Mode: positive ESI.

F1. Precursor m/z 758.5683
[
m/z 422.448 intensité 2
m/z 478.358 intensité 45
m/z 479.366 intensité 12 [C29H52O3P+]
m/z 496.332 intensité 100
m/z 497.331 intensité 33
m/z 498.358 intensité 4 [C24H53NO7P+]
m/z 502.325 intensité 70 [C26H49NO6P+]
m/z 503.342 intensité 27
m/z 504.329 intensité 6
m/z 520.328 intensité 17
m/z 521.307 intensité 8
m/z 522.405 intensité 2
m/z 574.515 intensité 4
m/z 575.479 intensité 25
m/z 576.491 intensité 12
m/z 577.589 intensité 4
m/z 634.550 intensité 2
m/z 635.550 intensité 3
m/z 698.539 intensité 6
m/z 699.548 intensité 5
m/z 700.593 intensité 3
]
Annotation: Tentative composition C42H81NO8P+. A better scan would help confirm this. RT = 13.5 min

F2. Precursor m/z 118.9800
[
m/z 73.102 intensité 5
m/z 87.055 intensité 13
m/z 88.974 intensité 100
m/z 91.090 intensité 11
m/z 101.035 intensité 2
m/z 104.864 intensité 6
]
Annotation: Likely inorganic or metal-containing ion. A better scan would help confirm this. RT = 13.5 min

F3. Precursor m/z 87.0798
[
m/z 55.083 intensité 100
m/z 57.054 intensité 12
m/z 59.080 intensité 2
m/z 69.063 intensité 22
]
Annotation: Composition C5H11O+; not identified further. A better scan would help confirm this. Much of the strong signal is not assigned to this ion. RT = 13.5 min

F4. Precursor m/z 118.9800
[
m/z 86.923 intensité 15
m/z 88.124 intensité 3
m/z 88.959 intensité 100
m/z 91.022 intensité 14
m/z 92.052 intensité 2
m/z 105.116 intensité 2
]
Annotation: Likely inorganic or metal-containing ion. A better scan would help confirm this. RT = 13.5 min

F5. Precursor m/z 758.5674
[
m/z 443.406 intensité 2
m/z 478.426 intensité 40 [C30H56NO3+]
m/z 479.416 intensité 11
m/z 480.362 intensité 2
m/z 496.415 intensité 100 [C26H59NO5P+]
m/z 497.403 intensité 29
m/z 498.367 intensité 5
m/z 502.387 intensité 72
m/z 503.386 intensité 23 [C28H56O5P+]
m/z 504.373 intensité 8
m/z 520.360 intensité 17
m/z 521.364 intensité 9
m/z 522.400 intensité 3
m/z 574.539 intensité 4
m/z 575.546 intensité 24
m/z 576.593 intensité 10
m/z 577.646 intensité 3
m/z 635.739 intensité 4
m/z 698.623 intensité 5
m/z 699.605 intensité 3
m/z 700.549 intensité 3
]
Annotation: Tentatively the lipid PC 34:2 (C42H80NO8P, [M+H]+). A better scan would help confirm this. RT = 13.4 min

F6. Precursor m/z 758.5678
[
m/z 422.429 intensité 2
m/z 478.367 intensité 42 [C25H53NO5P+]
m/z 479.380 intensité 14
m/z 496.354 intensité 100 [C28H51NO4P+]
m/z 497.352 intensité 32
m/z 498.341 intensité 5
m/z 502.347 intensité 79 [C23H53NO8P+]
m/z 503.334 intensité 24
m/z 504.321 intensité 8
m/z 519.253 intensité 4
m/z 520.332 intensité 18
m/z 521.266 intensité 9
m/z 522.327 intensité 2
m/z 574.542 intensité 5
m/z 575.529 intensité 26
m/z 576.533 intensité 10
m/z 577.582 intensité 5
m/z 633.637 intensité 3
m/z 635.554 intensité 4 [C40H76O3P+]
m/z 698.414 intensité 6
m/z 699.599 intensité 5
m/z 700.562 intensité 5 [C40H79NO6P+]
]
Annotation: Tentative composition C42H81NO8P+. A better scan would help confirm this. RT = 13.5 min

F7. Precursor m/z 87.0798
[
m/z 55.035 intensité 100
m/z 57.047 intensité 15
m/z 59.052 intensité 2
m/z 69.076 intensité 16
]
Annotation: Tentative composition C5H11O+. A better scan would help confirm this. Much of the strong signal is not assigned to this ion. RT = 13.4 min

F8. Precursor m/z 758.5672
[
m/z 422.444 intensité 2
m/z 443.323 intensité 2
m/z 478.417 intensité 41
m/z 479.435 intensité 12
m/z 496.402 intensité 100 [C29H54NO5+]
m/z 497.403 intensité 32
m/z 498.473 intensité 6
m/z 502.402 intensité 73 [C28H57NO4P+]
m/z 503.388 intensité 26 [C28H56O5P+]
m/z 504.372 intensité 8
m/z 519.352 intensité 2
m/z 520.401 intensité 18 [C31H54NO5+]
m/z 521.397 intensité 9 [C28H58O6P+]
m/z 522.348 intensité 2
m/z 574.572 intensité 4
m/z 575.591 intensité 20
m/z 576.600 intensité 10
m/z 577.573 intensité 4
m/z 635.662 intensité 4
m/z 698.662 intensité 5
m/z 699.608 intensité 4
m/z 700.612 intensité 3
]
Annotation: Tentatively the lipid PC 34:2 (C42H80NO8P, [M+H]+). A better scan would help confirm this. RT = 13.4 min

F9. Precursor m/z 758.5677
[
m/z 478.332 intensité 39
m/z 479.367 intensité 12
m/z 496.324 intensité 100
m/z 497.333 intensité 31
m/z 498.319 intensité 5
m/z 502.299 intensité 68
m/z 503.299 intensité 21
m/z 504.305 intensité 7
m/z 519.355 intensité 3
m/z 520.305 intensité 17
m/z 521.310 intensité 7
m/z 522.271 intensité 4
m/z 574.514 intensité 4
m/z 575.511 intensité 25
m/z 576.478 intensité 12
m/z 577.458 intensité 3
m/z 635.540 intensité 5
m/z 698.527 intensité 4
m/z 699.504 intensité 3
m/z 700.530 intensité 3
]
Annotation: Tentative composition C42H81NO8P+. A better scan would help confirm this. RT = 13.5 min

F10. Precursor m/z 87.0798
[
m/z 55.053 intensité 100 [C4H7+]
m/z 59.088 intensité 2
m/z 69.079 intensité 14
]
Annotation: Tentative composition C5H11O+. RT = 13.4 min.
Chance of each structure for C5H10O [M+H]+: 2-methylbutanal, CCC(C)C=O (28%); none of these (72%)

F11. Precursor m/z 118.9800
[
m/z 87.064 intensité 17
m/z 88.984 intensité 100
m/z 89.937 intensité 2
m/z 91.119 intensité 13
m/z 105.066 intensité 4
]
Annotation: Likely inorganic or metal-containing ion. A better scan would help confirm this. RT = 13.5 min

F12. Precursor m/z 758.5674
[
m/z 478.405 intensité 40 [C26H57NO4P+]
m/z 479.395 intensité 12
m/z 496.370 intensité 100
m/z 497.372 intensité 30
m/z 498.382 intensité 5
m/z 502.366 intensité 72 [C27H53NO5P+]
m/z 503.363 intensité 24
m/z 504.350 intensité 7
m/z 520.356 intensité 17
m/z 521.304 intensité 9
m/z 522.311 intensité 3
m/z 574.562 intensité 4
m/z 575.538 intensité 26 [C38H71O3+]
m/z 576.539 intensité 10
m/z 577.537 intensité 3
m/z 635.596 intensité 3
m/z 698.602 intensité 4
m/z 699.503 intensité 3
m/z 700.594 intensité 3
]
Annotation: Tentatively the lipid PC 34:2 (C42H80NO8P, [M+H]+). A better scan would help confirm this. RT = 13.5 min

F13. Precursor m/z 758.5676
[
m/z 478.362 intensité 45 [C25H53NO5P+]
m/z 479.354 intensité 11
m/z 480.447 intensité 2
m/z 495.680 intensité 2
m/z 496.374 intensité 100 [C25H55NO6P+]
m/z 497.353 intensité 31
m/z 498.340 intensité 5
m/z 502.324 intensité 77
m/z 503.310 intensité 27 [C26H48O7P+]
m/z 504.347 intensité 7 [C26H51NO6P+]
m/z 519.259 intensité 3
m/z 520.334 intensité 19
m/z 521.355 intensité 8 [C27H54O7P+]
m/z 522.324 intensité 3
m/z 574.472 intensité 4
m/z 575.535 intensité 25
m/z 576.528 intensité 11
m/z 577.557 intensité 2
m/z 633.576 intensité 2
m/z 635.606 intensité 4
m/z 698.562 intensité 5
m/z 699.561 intensité 4
]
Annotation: Composition C42H81NO8P+; not identified further. A better scan would help confirm this. RT = 13.4 min

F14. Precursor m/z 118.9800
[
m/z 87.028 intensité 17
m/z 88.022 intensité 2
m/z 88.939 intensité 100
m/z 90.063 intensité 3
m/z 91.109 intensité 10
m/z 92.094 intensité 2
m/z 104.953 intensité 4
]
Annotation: Likely inorganic or metal-containing ion. A better scan would help confirm this. RT = 13.4 min

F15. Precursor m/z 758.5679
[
m/z 422.401 intensité 2
m/z 443.396 intensité 2
m/z 478.388 intensité 40 [C29H52NO4+]
m/z 479.388 intensité 12 [C26H56O5P+]
m/z 496.390 intensité 100 [C29H55NO3P+]
m/z 497.372 intensité 28
m/z 498.352 intensité 5 [C24H53NO7P+]
m/z 502.374 intensité 71
m/z 503.357 intensité 22
m/z 504.361 intensité 8
m/z 519.300 intensité 3
m/z 520.331 intensité 17
m/z 521.346 intensité 7
m/z 522.375 intensité 3
m/z 574.528 intensité 4 [C34H73NO3P+]
m/z 575.566 intensité 24
m/z 576.533 intensité 11 [C37H70NO3+]
m/z 577.599 intensité 3
m/z 635.613 intensité 3
m/z 698.581 intensité 5
m/z 699.552 intensité 4
m/z 700.545 intensité 3
]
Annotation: Tentatively the lipid PC 34:2 (C42H80NO8P, [M+H]+). A better scan would help confirm this. RT = 13.5 min

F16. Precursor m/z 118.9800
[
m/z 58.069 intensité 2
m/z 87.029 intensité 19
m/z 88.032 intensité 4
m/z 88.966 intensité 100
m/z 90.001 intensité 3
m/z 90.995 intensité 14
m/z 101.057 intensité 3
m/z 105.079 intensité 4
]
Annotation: Likely inorganic or metal-containing ion. A better scan would help confirm this. RT = 13.5 min

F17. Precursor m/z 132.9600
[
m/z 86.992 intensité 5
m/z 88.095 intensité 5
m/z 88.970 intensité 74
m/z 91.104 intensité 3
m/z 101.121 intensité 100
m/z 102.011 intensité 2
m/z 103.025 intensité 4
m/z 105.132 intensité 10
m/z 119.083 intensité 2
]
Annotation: Likely inorganic or metal-containing ion. A better scan would help confirm this. RT = 13.5 min

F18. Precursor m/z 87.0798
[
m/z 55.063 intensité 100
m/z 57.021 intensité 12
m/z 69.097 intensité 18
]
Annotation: Tentative composition C5H11O+. A better scan would help confirm this. Much of the strong signal is not assigned to this ion. RT = 13.4 min

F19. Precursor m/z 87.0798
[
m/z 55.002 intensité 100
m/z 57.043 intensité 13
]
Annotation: Tentative composition C5H11O+. A better scan would help confirm this. Much of the strong signal is not assigned to this ion. RT = 13.5 min

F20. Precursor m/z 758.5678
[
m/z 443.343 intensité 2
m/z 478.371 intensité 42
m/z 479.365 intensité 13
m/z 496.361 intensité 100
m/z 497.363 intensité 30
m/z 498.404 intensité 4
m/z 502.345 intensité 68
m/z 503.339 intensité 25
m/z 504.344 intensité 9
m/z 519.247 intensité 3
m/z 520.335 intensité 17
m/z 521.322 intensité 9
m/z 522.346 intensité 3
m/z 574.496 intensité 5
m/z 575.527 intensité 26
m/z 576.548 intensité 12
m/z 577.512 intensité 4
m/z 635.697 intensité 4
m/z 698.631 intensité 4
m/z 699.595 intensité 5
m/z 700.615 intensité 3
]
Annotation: Tentative composition C42H81NO8P+. A better scan would help confirm this. RT = 13.5 min

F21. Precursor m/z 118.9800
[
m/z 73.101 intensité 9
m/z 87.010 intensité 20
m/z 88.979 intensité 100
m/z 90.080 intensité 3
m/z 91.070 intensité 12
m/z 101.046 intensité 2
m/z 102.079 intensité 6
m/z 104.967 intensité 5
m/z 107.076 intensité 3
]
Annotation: Likely inorganic or metal-containing ion. A better scan would help confirm this. RT = 13.4 min

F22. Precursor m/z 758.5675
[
m/z 478.402 intensité 41 [C26H57NO4P+]
m/z 479.363 intensité 13
m/z 496.366 intensité 100
m/z 497.377 intensité 28 [C29H54O4P+]
m/z 498.357 intensité 3
m/z 502.364 intensité 73 [C27H53NO5P+]
m/z 503.359 intensité 24
m/z 504.355 intensité 7
m/z 519.355 intensité 2
m/z 520.379 intensité 17 [C27H55NO6P+]
m/z 521.337 intensité 8
m/z 522.316 intensité 2
m/z 574.607 intensité 4
m/z 575.555 intensité 25 [C35H76O3P+]
m/z 576.552 intensité 11
m/z 577.529 intensité 2
m/z 634.697 intensité 2
m/z 635.624 intensité 4
m/z 698.579 intensité 5
m/z 699.579 intensité 4
m/z 700.560 intensité 2
]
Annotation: Tentative composition C42H81NO8P+. A better scan would help confirm this. RT = 13.4 min

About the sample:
Organism: Homo sapiens
Acquired on: LTQ Orbitrap Velos (Thermo Scientific)
Material: maternal plasma
Data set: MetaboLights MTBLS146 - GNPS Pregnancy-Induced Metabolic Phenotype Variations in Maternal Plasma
